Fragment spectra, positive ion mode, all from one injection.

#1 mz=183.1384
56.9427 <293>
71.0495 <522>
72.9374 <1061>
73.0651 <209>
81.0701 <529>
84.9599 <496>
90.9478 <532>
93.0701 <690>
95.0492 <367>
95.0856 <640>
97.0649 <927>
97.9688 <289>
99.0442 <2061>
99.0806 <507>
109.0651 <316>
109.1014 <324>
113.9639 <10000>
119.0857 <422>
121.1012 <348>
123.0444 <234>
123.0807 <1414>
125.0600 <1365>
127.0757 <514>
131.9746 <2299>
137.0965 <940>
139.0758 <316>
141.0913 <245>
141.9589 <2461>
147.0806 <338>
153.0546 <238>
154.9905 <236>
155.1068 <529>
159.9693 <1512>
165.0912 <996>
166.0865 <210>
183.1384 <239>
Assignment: Best ion formula, uncertain: C11H19O2+. This ion alone may not settle the call. Much of the strong signal is not assigned to this ion. Retention time: 2.3 min.

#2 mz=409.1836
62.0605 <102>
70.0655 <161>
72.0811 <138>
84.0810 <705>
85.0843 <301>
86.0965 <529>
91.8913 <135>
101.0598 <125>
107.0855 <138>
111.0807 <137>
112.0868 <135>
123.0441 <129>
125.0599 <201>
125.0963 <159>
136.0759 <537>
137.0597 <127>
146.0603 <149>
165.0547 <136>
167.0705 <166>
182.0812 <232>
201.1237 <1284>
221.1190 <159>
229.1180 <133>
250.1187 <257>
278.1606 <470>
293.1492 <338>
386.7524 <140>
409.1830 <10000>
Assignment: Fragments with one fitting formula: 136.0759 C8H10NO+, 125.0963 C8H13O+, 125.0599 C7H9O2+, 112.0868 C5H10N3+, 111.0807 C7H11O+, 107.0855 C8H11+, 101.0598 C5H9O2+, 86.0965 C5H12N+, 84.0810 C5H10N+, 72.0811 C4H10N+, 70.0655 C4H8N+, 62.0605 C2H8NO+. Possible markers: 136.0759 (tyrosine immonium), 86.0965 (leucine or isoleucine immonium), 84.0810 (lysine or pipecolate immonium). Formula candidates: C17H25N6O6+ 0.17. Retention time: 2.3 min.

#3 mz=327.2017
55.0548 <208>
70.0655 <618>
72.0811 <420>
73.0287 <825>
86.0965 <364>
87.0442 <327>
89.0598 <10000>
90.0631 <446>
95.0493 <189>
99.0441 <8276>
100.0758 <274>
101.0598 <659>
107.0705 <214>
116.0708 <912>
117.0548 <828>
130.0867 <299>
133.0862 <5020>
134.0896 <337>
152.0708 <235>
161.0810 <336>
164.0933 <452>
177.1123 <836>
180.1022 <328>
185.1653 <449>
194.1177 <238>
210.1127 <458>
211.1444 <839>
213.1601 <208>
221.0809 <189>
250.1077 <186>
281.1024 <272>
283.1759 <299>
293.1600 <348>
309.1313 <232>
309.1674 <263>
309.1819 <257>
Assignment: Likely heptaethylene glycol, OCCOCCOCCOCCOCCOCCOCCO or a close isomer (C14H30O8, [M+H]+). (p = 0.77). Retention time: 2.3 min.
Possible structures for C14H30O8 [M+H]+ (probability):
  heptaethylene glycol, OCCOCCOCCOCCOCCOCCOCCO, p=48%
  none of these, p=52%
Assigned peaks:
  73.0287: C3H5O2+
  89.0598: C4H9O2+
  99.0441: C5H7O2+
  101.0598: C5H9O2+
  117.0548: C5H9O3+
  133.0862: C6H13O3+
  177.1123: C8H17O4+

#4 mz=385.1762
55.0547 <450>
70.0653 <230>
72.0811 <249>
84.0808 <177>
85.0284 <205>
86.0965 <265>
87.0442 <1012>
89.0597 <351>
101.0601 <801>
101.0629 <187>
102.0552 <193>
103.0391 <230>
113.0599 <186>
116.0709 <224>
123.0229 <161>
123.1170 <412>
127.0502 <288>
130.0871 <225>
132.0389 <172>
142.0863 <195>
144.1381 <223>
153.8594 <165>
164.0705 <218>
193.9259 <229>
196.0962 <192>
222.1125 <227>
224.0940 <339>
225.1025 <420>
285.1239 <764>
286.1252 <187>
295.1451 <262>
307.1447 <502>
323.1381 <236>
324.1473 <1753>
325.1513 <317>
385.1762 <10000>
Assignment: Best ion formula, uncertain: C21H25N2O5+. A better scan would help confirm this. (p = 0.78). Retention time: 2.3 min.
Assigned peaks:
  55.0547: C4H7+
  70.0653: C4H8N+
  72.0811: C4H10N+
  84.0808: C5H10N+
  85.0284: C4H5O2+
  86.0965: C5H12N+
  87.0442: C4H7O2+
  101.0601: C5H9O2+
  102.0552: C4H8NO2+
  103.0391: C4H7O3+
  113.0599: C6H9O2+
  116.0709: C5H10NO2+
  123.1170: C9H15+
  127.0502: C5H7N2O2+
  130.0871: C6H12NO2+
  142.0863: C7H12NO2+
  144.1381: C8H18NO+
  164.0705: C9H10NO2+
  196.0962: C10H14NO3+
  222.1125: C12H16NO3+
  224.0940: C14H12N2O+•
  225.1025: C14H13N2O+
  285.1239: C16H17N2O3+
  295.1451: C18H19N2O2+ (C3H6O3 lost)
  307.1447: C19H19N2O2+ (C2H6O3 lost)
  323.1381: C19H19N2O3+ (C2H6O2 lost)
  324.1473: C19H20N2O3+•
  385.1762: precursor

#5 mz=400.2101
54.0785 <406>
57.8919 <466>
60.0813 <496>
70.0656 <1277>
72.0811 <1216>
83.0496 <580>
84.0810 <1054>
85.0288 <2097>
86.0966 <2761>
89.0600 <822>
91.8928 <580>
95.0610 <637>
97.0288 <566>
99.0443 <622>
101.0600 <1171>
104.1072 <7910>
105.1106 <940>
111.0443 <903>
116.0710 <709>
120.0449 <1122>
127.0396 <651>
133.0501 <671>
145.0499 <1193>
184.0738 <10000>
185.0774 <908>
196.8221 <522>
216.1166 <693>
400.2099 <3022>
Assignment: Likely formula C16H34NO8P ([M+H]+, ion C16H35NO8P+). Likely class: Glycerophospholipids. (p = 0.85). Retention time: 2.3 min.
Assigned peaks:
  60.0813: C3H10N+
  70.0656: C4H8N+
  72.0811: C4H10N+
  83.0496: C5H7O+
  84.0810: C5H10N+
  85.0288: C4H5O2+
  86.0966: C5H12N+
  89.0600: C4H9O2+
  97.0288: C5H5O2+
  99.0443: C5H7O2+
  101.0600: C5H9O2+
  104.1072: C5H14NO+
  111.0443: C6H7O2+
  116.0710: C5H10NO2+
  120.0449: C7H6NO+
  127.0396: C6H7O3+
  133.0501: C5H9O4+
  145.0499: C6H9O4+
  184.0738: C5H15NO4P+
  400.2099: precursor

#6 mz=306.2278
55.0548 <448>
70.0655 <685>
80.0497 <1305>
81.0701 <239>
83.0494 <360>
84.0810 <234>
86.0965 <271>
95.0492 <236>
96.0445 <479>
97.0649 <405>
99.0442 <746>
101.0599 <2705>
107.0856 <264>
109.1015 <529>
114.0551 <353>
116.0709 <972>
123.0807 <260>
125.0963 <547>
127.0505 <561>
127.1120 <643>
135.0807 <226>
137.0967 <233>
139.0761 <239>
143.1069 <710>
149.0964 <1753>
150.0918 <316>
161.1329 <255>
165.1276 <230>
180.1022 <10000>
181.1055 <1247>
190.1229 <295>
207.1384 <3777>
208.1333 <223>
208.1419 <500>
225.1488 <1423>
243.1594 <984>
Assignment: Best ion formula, uncertain: C15H32NO5+. A better scan would help confirm this. Retention time: 2.4 min.

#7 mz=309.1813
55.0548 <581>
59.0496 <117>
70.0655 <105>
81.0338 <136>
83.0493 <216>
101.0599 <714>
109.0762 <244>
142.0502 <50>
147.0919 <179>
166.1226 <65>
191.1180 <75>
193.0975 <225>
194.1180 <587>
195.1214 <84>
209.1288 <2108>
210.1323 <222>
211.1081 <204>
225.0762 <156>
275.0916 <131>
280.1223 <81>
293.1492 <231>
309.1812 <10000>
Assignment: Best ion formula, uncertain: C16H25N2O4+. (p = 0.58). Retention time: 2.4 min.
Assigned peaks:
  55.0548: C4H7+
  59.0496: C3H7O+
  70.0655: C4H8N+
  81.0338: C5H5O+
  83.0493: C5H7O+
  101.0599: C5H9O2+
  109.0762: C6H9N2+
  147.0919: C9H11N2+
  193.0975: C10H13N2O2+
  194.1180: C11H16NO2+
  209.1288: C11H17N2O2+
  211.1081: C10H15N2O3+ (C6H10O lost)
  293.1492: C15H21N2O4+ (CH4 lost)
  309.1812: precursor

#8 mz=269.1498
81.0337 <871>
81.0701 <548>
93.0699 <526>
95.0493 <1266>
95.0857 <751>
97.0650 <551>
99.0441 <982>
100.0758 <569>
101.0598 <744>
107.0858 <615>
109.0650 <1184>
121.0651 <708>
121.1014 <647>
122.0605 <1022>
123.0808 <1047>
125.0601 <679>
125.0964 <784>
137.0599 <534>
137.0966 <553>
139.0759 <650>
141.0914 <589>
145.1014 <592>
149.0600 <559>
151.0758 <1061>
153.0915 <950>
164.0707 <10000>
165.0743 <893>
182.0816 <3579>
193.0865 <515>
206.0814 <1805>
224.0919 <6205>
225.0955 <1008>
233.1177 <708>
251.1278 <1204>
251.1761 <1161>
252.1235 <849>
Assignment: Likely formula C13H17NO4 ([M+NH4]+, ion C13H21N2O4+). (p = 0.84). Retention time: 2.4 min.
Assigned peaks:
  81.0337: C5H5O+
  81.0701: C6H9+
  93.0699: C7H9+
  95.0493: C6H7O+
  95.0857: C7H11+
  97.0650: C6H9O+
  99.0441: C5H7O2+
  100.0758: C5H10NO+
  101.0598: C5H9O2+
  107.0858: C8H11+
  109.0650: C7H9O+
  121.0651: C8H9O+
  121.1014: C9H13+
  122.0605: C7H8NO+
  123.0808: C8H11O+
  125.0601: C7H9O2+
  125.0964: C8H13O+
  137.0599: C8H9O2+
  137.0966: C9H13O+
  139.0759: C8H11O2+
  141.0914: C8H13O2+
  145.1014: C11H13+
  149.0600: C9H9O2+
  151.0758: C9H11O2+
  153.0915: C9H13O2+
  164.0707: C9H10NO2+
  182.0816: C9H12NO3+ (C4H9NO lost)
  193.0865: C11H13O3+ (C2H8N2O lost)
  206.0814: C11H12NO3+ (C2H9NO lost)
  224.0919: C11H14NO4+ (C2H7N lost)
  252.1235: C13H18NO4+ (NH3 lost)

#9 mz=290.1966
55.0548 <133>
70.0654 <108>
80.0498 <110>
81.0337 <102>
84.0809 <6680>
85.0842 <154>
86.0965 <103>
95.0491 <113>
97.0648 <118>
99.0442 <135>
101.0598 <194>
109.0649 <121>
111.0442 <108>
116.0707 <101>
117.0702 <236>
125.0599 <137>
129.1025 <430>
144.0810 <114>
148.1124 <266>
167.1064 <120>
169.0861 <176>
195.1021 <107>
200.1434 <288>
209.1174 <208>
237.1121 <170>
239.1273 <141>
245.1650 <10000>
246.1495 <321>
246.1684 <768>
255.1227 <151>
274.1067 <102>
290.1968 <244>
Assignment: Best ion formula, uncertain: C14H28NO5+. A better scan would help confirm this. Much of the strong signal is not assigned to this ion. Retention time: 2.2 min.

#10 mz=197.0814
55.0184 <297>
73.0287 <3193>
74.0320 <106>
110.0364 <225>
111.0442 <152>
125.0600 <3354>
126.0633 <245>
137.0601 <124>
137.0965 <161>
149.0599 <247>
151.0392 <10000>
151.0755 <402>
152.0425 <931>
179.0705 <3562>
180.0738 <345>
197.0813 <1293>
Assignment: [M+H]+ of C10H12O4; best candidate, uncertain: beta-Hydroxypropiovanillone, COc1cc(C(=O)CCO)ccc1O. Likely class: Organooxygen compounds. (p = 0.57). Retention time: 2.2 min.
Possible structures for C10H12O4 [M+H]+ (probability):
  beta-Hydroxypropiovanillone, COc1cc(C(=O)CCO)ccc1O, p=57%
  3-hydroxy-1-(3-hydroxy-4-methoxyphenyl)propan-1-one, COc1ccc(C(=O)CCO)cc1O, p=3%
  none of these, p=40%
Assigned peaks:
  73.0287: C3H5O2+
  125.0600: C7H9O2+ (C3H4O2 lost)
  151.0392: C8H7O3+ (C2H6O lost)
  151.0755: C9H11O2+ (CH2O2 lost)
  179.0705: C10H11O3+ (H2O lost)
  197.0813: precursor

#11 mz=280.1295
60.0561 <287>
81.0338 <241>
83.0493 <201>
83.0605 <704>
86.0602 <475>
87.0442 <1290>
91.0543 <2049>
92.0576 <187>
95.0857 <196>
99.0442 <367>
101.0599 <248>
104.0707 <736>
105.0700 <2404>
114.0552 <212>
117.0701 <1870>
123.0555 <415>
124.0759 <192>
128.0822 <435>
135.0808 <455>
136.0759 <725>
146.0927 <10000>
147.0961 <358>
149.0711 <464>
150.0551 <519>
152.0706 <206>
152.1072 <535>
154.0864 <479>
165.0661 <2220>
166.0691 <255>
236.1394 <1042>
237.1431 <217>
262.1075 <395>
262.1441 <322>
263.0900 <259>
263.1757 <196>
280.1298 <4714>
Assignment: Losses from the precursor: CO2 to 236.1394. Formula candidates: C13H18N3O4+ 0.77. If right, neutral C13H17N3O4, [M+H]+. Under C13H18N3O4+: fragment formulas: 236.1394 C12H18N3O2+, 165.0661 C8H9N2O2+, 154.0864 C8H12NO2+, 152.1072 C9H14NO+, 150.0551 C8H8NO2+, 149.0711 C8H9N2O+, 146.0927 C5H12N3O2+, 136.0759 C8H10NO+, 135.0808 C9H11O+, 128.0822 C5H10N3O+, 123.0555 C6H7N2O+, 117.0701 C9H9+, 105.0700 C8H9+, 104.0707 C4H10NO2+, 91.0543 C7H7+, 87.0442 C4H7O2+, 86.0602 C4H8NO+, 83.0605 C4H7N2+. Retention time: 2.2 min.

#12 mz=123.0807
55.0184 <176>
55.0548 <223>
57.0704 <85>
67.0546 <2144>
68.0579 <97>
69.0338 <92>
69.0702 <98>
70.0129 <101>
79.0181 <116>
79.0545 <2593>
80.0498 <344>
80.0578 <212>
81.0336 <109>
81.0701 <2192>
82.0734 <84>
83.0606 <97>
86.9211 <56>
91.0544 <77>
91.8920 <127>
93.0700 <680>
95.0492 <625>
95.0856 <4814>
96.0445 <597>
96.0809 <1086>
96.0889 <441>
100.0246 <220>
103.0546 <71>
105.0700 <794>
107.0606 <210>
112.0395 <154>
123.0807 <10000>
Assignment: Likely formula C8H10O ([M+H]+, ion C8H11O+). (p = 0.83). Retention time: 2.3 min.
Assigned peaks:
  55.0548: C4H7+ (C4H4O lost)
  67.0546: C5H7+ (C3H4O lost)
  79.0545: C6H7+ (C2H4O lost)
  81.0701: C6H9+ (C2H2O lost)
  93.0700: C7H9+ (CH2O lost)
  95.0492: C6H7O+ (C2H4 lost)
  95.0856: C7H11+ (CO lost)
  105.0700: C8H9+ (H2O lost)
  123.0807: precursor

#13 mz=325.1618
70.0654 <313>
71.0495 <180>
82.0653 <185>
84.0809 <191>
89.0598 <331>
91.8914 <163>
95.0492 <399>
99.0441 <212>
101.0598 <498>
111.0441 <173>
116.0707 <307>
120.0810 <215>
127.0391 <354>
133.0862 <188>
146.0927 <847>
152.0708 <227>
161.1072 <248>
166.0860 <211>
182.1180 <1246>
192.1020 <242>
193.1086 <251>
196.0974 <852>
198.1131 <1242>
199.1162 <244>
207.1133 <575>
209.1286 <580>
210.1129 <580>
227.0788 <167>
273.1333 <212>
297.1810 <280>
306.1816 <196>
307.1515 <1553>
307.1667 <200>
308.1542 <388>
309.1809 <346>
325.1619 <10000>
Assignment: Losses from the precursor: H2O to 307.1515. Formula candidates: C13H21N6O4+ 0.72; C12H25N2O8+ 0.23. If right, neutral C13H20N6O4, [M+H]+. Under C13H21N6O4+: fragments: 307.1515 C13H19N6O3+, 227.0788 C8H11N4O4+, 209.1286 C11H17N2O2+, 207.1133 C11H15N2O2+, 198.1131 C10H16NO3+, 196.0974 C10H14NO3+, 193.1086 C9H13N4O+, 182.1180 C10H16NO2+, 166.0860 C9H12NO2+, 161.1072 C10H13N2+, 152.0708 C8H10NO2+, 146.0927 C5H12N3O2+, 133.0862 C6H13O3+, 127.0391 C6H7O3+, 120.0810 C8H10N+, 116.0707 C5H10NO2+, 111.0441 C6H7O2+, 101.0598 C5H9O2+, 99.0441 C5H7O2+, 95.0492 C6H7O+, 89.0598 C4H9O2+, 84.0809 C5H10N+, 82.0653 C5H8N+, 71.0495 C4H7O+, 70.0654 C4H8N+. Retention time: 2.3 min.

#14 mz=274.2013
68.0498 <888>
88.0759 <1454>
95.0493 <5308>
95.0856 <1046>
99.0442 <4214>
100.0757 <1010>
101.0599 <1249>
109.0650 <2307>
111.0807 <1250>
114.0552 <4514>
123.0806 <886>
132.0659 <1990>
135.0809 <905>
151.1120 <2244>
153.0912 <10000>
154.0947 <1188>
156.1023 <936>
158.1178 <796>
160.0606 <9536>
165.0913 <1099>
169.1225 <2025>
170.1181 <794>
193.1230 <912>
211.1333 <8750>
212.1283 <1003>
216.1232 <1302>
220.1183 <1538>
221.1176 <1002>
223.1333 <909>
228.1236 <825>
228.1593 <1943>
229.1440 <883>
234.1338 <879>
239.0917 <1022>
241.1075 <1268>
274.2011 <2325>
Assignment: Best ion formula, uncertain: C14H28NO4+. A better scan would help confirm this. (p = 0.79). Retention time: 2.3 min.
Assigned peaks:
  68.0498: C4H6N+
  88.0759: C4H10NO+
  95.0493: C6H7O+
  95.0856: C7H11+
  99.0442: C5H7O2+
  100.0757: C5H10NO+
  101.0599: C5H9O2+
  109.0650: C7H9O+
  111.0807: C7H11O+
  114.0552: C5H8NO2+
  123.0806: C8H11O+
  132.0659: C5H10NO3+
  135.0809: C9H11O+
  156.1023: C8H14NO2+
  158.1178: C8H16NO2+
  160.0606: C6H10NO4+
  169.1225: C10H17O2+
  170.1181: C9H16NO2+
  193.1230: C12H17O2+ (C2H11NO2 lost)
  211.1333: C12H19O3+ (C2H9NO lost)
  212.1283: C11H18NO3+ (C3H10O lost)
  216.1232: C10H18NO4+ (C4H10 lost)
  228.1593: C12H22NO3+ (C2H6O lost)
  229.1440: C12H21O4+ (C2H7N lost)
  274.2011: precursor

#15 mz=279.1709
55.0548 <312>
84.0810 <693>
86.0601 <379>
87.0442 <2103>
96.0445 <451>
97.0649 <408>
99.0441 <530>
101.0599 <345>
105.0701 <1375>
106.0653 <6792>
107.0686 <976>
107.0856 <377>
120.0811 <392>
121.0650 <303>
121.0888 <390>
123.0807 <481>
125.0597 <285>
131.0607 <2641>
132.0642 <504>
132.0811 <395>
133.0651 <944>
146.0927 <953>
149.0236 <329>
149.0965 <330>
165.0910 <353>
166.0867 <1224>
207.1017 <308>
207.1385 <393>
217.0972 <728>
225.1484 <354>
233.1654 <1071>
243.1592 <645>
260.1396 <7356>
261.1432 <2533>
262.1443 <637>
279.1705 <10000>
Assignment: Best ion formula, uncertain: C15H23N2O3+. A better scan would help confirm this. (p = 0.80). Retention time: 2.4 min.
Assigned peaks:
  55.0548: C4H7+
  84.0810: C5H10N+
  86.0601: C4H8NO+
  87.0442: C4H7O2+
  96.0445: C5H6NO+
  97.0649: C6H9O+
  99.0441: C5H7O2+
  101.0599: C5H9O2+
  105.0701: C8H9+
  106.0653: C7H8N+
  107.0856: C8H11+
  120.0811: C8H10N+
  121.0650: C8H9O+
  123.0807: C8H11O+
  131.0607: C8H7N2+
  132.0811: C9H10N+
  133.0651: C9H9O+
  149.0236: C8H5O3+
  149.0965: C10H13O+
  165.0910: C10H13O2+
  166.0867: C9H12NO2+
  207.1017: C12H15O3+ (C3H8N2 lost)
  207.1385: C13H19O2+ (C2H4N2O lost)
  217.0972: C12H13N2O2+ (C3H10O lost)
  225.1484: C13H21O3+ (C2H2N2 lost)
  233.1654: C14H21N2O+ (CH2O2 lost)
  279.1705: precursor

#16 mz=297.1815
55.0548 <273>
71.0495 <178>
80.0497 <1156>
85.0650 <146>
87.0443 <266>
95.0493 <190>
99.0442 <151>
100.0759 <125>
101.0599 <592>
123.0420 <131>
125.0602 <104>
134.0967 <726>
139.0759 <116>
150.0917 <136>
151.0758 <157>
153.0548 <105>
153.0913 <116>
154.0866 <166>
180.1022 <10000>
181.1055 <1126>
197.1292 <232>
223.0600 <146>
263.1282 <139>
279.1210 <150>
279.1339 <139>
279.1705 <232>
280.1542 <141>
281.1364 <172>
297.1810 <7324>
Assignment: Best ion formula, uncertain: C15H25N2O4+. A better scan would help confirm this. (p = 0.74). Retention time: 2.3 min.
Assigned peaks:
  80.0497: C5H6N+
  101.0599: C5H9O2+
  134.0967: C9H12N+
  180.1022: C10H14NO2+
  297.1810: precursor

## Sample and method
Sample origin: Homo sapiens
Instrument: Q Exactive
Study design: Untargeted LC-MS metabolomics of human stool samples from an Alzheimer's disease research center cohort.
Sample metadata: material: stool
Study: U19 Stanford ADRC Samples
